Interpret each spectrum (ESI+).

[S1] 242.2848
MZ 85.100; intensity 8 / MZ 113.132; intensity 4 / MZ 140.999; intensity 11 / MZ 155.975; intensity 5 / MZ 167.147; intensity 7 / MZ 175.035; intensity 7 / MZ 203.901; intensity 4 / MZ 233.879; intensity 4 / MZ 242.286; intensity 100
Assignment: Composition C16H36N+; not identified further. Elutes at 506 s.

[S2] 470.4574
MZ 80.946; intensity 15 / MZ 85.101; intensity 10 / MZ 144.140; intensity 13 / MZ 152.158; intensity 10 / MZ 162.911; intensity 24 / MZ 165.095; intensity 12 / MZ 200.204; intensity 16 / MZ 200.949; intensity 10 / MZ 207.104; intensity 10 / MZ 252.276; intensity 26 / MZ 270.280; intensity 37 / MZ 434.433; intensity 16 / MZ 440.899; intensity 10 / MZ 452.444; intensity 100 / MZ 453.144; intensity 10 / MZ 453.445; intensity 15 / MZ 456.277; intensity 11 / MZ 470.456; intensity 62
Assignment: Composition C29H60NO3+; not identified further. Elutes at 510 s.

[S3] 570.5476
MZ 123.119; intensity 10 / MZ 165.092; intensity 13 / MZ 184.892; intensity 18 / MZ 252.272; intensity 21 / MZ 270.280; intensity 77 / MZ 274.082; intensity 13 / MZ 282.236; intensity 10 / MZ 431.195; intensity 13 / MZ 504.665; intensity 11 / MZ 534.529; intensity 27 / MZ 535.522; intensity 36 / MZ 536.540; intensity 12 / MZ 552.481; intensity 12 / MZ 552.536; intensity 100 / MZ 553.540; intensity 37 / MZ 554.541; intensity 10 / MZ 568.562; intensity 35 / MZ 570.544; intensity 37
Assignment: Tentative composition C35H72NO4+. Elutes at 512 s.
Peaks: 165.092 C10H13O2+; 270.280 C17H36NO+; 534.529 C35H68NO2+ loss of 2 H2O; 552.536 C35H70NO3+ loss of H2O; 570.544 C35H72NO4+ (precursor)

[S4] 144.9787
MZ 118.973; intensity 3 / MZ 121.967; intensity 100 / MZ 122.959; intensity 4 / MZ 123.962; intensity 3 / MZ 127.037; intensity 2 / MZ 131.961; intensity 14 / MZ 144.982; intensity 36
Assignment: Likely inorganic or metal-containing ion. This scan alone may not settle the call. Elutes at 515 s.

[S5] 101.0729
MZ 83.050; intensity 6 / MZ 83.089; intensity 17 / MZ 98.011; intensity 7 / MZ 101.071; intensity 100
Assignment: Tentative composition C4H9N2O+. Elutes at 517 s.

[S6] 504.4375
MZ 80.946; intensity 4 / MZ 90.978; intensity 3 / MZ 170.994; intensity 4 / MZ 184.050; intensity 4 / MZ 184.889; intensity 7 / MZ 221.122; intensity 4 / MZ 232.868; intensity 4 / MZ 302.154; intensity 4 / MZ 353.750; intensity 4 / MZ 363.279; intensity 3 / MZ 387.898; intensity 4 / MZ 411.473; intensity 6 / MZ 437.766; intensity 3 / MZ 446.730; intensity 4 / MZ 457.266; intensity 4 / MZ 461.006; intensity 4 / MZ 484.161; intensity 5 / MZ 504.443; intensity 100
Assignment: Composition C30H59NNaO3+; not identified further. This ion alone may not settle the call. Elutes at 519 s.

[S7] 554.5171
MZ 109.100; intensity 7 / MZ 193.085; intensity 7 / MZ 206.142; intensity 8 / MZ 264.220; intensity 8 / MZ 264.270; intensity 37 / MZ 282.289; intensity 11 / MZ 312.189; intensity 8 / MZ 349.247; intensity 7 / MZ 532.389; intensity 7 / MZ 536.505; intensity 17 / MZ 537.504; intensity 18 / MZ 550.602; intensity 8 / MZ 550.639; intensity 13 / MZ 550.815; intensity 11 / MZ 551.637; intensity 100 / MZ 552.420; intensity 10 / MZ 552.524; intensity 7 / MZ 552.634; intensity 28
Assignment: Tentative composition C34H68NO4+. Much of the strong signal is not assigned to this ion. Elutes at 523 s.

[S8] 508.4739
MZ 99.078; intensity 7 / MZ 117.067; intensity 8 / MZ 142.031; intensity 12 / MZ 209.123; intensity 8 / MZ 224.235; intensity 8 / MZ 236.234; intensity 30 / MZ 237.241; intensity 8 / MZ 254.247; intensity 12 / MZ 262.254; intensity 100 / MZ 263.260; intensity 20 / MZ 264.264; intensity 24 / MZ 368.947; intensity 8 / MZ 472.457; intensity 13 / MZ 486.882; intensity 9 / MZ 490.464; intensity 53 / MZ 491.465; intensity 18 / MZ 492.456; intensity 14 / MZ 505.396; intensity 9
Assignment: Ion C32H62NO3+, likely [M+H]+ of C32H61NO3; structure open. Elutes at 525 s.
Peaks: 254.247 C16H32NO+; 262.254 C18H32N+; 472.457 C32H58NO+ loss of 2 H2O; 490.464 C32H60NO2+ loss of H2O

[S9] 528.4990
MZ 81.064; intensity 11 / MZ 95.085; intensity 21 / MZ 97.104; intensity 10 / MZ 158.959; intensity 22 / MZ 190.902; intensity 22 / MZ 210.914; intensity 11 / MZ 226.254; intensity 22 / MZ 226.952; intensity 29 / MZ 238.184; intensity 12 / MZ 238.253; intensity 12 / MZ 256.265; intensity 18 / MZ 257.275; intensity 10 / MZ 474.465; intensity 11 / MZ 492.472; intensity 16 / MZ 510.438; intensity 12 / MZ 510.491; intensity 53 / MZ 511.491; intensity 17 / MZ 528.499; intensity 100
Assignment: Tentative composition C32H66NO4+. Elutes at 525 s.

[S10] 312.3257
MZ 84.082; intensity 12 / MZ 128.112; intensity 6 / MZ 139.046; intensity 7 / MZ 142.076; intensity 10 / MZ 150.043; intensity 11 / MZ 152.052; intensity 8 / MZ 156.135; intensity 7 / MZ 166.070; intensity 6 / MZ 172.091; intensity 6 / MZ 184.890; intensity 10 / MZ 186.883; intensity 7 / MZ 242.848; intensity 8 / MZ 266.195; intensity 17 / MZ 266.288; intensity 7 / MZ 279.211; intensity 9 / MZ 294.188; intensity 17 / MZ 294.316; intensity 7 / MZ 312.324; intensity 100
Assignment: Tentative composition C20H42NO+. This scan alone may not settle the call. Elutes at 526 s.

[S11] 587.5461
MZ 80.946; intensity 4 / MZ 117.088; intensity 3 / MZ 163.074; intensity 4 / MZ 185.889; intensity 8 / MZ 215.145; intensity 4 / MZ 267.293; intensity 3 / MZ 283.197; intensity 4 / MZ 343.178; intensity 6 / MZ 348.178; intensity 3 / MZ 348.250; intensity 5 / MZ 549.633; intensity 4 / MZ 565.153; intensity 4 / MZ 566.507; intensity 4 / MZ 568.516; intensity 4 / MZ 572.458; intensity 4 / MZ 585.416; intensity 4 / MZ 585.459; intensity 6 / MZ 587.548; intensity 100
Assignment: Tentative composition C36H72N2NaO2+. This ion alone may not settle the call. Elutes at 527 s.

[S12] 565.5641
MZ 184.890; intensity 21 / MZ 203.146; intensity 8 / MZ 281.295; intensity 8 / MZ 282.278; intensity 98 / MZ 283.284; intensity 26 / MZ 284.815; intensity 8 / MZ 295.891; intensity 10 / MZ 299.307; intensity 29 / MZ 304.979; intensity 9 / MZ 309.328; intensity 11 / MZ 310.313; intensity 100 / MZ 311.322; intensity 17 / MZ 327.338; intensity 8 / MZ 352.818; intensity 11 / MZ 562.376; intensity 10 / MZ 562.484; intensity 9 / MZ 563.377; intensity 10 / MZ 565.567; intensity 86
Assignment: Likely N-[2-(hexadecanoylamino)ethyl]octadecanamide, CCCCCCCCCCCCCCCCCC(=O)NCCNC(=O)CCCCCCCCCCCCCCC or a close isomer (C36H72N2O2, [M+H]+). This scan alone may not settle the call. Elutes at 527 s.
Peaks: 281.295 C18H37N2+; 282.278 C18H36NO+; 299.307 C18H39N2O+; 309.328 C20H41N2+; 310.313 C20H40NO+; 327.338 C20H43N2O+; 565.567 C36H73N2O2+ (precursor)
Chance of each structure for C36H72N2O2 [M+H]+: N-[2-(hexadecanoylamino)ethyl]octadecanamide, CCCCCCCCCCCCCCCCCC(=O)NCCNC(=O)CCCCCCCCCCCCCCC 73%; something else 27%

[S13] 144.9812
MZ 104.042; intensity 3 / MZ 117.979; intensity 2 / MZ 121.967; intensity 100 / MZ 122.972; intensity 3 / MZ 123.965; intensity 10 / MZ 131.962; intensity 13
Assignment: Likely inorganic or metal-containing ion. Elutes at 529 s.

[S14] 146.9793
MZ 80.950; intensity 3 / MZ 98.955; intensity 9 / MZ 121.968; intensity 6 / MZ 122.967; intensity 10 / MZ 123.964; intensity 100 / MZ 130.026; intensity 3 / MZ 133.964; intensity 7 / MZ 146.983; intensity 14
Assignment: Likely inorganic or metal-containing ion. Elutes at 531 s.

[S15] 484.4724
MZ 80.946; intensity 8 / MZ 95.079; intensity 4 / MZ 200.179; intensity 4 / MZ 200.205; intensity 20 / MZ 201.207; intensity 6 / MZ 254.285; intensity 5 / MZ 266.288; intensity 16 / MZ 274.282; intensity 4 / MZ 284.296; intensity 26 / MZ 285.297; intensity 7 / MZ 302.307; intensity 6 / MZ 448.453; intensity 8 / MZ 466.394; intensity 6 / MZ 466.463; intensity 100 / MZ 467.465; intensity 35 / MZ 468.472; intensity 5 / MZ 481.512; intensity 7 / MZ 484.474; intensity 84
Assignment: Tentatively the lipid Cer 30:0;O2 (C30H61NO3, [M+H]+). This scan alone may not settle the call. Elutes at 532 s.
Peaks: 254.285 C17H36N+; 284.296 C18H38NO+; 302.307 C18H40NO2+; 448.453 C30H58NO+ loss of 2 H2O; 466.463 C30H60NO2+ loss of H2O; 484.474 C30H62NO3+ (precursor)

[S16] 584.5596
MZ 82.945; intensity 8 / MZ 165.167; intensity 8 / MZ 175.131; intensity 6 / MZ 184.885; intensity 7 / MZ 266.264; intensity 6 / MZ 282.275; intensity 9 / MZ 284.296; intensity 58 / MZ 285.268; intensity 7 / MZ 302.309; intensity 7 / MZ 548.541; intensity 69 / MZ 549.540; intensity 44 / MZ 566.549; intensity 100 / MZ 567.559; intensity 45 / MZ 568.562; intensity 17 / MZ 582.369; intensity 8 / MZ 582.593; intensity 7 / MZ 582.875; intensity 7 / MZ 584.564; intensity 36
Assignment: Tentatively the lipid Cer 36:0;O3 (C36H73NO4, [M+H]+). Elutes at 532 s.
Peaks: 284.296 C18H38NO+; 302.309 C18H40NO2+; 548.541 C36H70NO2+ loss of 2 H2O; 566.549 C36H72NO3+ loss of H2O; 584.564 C36H74NO4+ (precursor)

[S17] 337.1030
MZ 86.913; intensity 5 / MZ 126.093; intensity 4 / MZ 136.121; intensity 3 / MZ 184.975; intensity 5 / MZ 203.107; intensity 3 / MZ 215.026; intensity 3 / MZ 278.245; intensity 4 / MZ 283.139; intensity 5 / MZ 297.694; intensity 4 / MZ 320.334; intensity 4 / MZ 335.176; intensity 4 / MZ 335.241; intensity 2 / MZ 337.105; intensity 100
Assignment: Tentative composition C18H18NaO5+. This scan alone may not settle the call. Elutes at 532 s.

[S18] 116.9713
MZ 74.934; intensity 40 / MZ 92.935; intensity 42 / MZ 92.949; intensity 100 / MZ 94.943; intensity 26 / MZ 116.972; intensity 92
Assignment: Likely inorganic or metal-containing ion. This scan alone may not settle the call. Elutes at 536 s.

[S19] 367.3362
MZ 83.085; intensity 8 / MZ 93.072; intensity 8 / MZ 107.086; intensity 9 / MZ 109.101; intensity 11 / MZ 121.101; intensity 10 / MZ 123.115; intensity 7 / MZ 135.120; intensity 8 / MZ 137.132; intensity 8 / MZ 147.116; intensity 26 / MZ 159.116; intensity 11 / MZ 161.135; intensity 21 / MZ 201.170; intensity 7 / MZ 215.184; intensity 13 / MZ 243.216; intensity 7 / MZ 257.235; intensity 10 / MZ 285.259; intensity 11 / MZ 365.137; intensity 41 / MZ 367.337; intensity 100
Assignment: Tentative composition C27H43+. Elutes at 536 s.

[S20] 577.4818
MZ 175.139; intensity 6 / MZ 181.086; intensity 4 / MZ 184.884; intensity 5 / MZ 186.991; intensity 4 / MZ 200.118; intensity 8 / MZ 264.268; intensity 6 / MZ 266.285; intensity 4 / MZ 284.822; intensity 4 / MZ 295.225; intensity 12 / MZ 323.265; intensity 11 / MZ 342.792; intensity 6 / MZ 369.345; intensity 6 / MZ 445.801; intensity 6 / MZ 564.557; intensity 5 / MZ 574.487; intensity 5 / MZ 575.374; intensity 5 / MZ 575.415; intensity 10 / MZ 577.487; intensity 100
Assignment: Tentative composition C36H65O5+. This scan alone may not settle the call. Elutes at 536 s.

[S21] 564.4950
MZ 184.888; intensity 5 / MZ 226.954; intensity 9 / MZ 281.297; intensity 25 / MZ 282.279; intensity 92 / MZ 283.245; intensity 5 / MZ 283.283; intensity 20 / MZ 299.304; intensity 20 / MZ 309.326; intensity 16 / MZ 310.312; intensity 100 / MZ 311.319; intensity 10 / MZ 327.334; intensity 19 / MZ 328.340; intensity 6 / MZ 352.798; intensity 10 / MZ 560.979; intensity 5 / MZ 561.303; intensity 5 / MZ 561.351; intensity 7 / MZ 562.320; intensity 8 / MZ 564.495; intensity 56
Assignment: Tentatively the lipid Cer 33:0;O3 (C33H67NO4, [M+Na]+). This ion alone may not settle the call. Elutes at 538 s.
Peaks: 282.279 C18H36NO+; 283.245 C21H31+; 310.312 C20H40NO+; 564.495 C33H67NNaO4+ (precursor)

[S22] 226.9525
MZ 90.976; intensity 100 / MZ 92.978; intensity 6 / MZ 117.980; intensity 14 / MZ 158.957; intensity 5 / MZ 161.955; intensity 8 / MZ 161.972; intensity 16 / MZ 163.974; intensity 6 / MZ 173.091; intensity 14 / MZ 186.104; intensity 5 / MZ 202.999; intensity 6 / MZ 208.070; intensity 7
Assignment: Probably not a sample metabolite as such: salt cluster ion, C3H3O6Na4+. This scan alone may not settle the call. Elutes at 538 s.

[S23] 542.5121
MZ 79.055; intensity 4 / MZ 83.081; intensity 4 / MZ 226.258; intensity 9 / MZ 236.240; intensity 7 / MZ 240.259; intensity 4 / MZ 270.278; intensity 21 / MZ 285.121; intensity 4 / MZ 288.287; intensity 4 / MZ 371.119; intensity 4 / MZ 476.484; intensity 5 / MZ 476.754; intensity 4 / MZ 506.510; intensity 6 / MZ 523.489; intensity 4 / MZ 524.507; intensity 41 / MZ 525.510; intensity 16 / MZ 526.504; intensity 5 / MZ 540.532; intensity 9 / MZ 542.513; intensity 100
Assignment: Tentatively the lipid Cer 33:0;O3 (C33H67NO4, [M+H]+). This scan alone may not settle the call. Elutes at 539 s.
Peaks: 79.055 C6H7+; 236.240 C16H30N+; 270.278 C17H36NO+; 476.484 C32H62NO+ loss of CH6O3; 524.507 C33H66NO3+ loss of H2O; 542.513 C33H68NO4+ (precursor)

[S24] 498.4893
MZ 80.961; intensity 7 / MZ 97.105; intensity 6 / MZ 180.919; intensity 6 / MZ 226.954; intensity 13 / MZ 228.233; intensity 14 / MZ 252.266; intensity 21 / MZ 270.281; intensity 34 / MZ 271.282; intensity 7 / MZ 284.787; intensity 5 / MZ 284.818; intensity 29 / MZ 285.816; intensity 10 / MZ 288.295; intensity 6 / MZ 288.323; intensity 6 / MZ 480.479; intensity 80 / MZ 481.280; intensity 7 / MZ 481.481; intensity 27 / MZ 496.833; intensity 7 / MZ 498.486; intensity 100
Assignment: Ion C31H64NO3+, likely [M+H]+ of C31H63NO3; structure open. Likely class: Sphingolipids. Elutes at 542 s.
Peaks: 228.233 C14H30NO+; 270.281 C17H36NO+; 480.479 C31H62NO2+ loss of H2O; 498.486 C31H64NO3+ (precursor)

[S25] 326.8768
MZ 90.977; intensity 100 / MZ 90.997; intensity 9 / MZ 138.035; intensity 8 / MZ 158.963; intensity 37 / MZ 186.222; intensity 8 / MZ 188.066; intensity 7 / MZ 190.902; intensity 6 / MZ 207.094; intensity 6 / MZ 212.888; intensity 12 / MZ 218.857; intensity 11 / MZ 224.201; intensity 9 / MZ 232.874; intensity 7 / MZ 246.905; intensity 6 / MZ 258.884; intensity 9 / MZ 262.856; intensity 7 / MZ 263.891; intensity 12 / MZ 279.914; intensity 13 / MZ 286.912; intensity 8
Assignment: Probably not a sample metabolite as such: salt cluster ion, C2H4O4Cl2F3Na3K+. This scan alone may not settle the call. Elutes at 543 s.

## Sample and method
Organism or sample type: Homo sapiens
Mass spectrometer: impact
Preparation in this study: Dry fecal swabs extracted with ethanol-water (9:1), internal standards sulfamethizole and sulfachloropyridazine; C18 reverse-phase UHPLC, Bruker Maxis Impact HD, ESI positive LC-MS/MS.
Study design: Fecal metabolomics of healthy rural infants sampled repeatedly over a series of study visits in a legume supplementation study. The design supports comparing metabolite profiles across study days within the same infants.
Clinical group: healthy
Time: day 12
Method: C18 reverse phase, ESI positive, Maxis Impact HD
Material: feces
Extract: ethanol-water (9:1)
Project: Malawi Legume Study
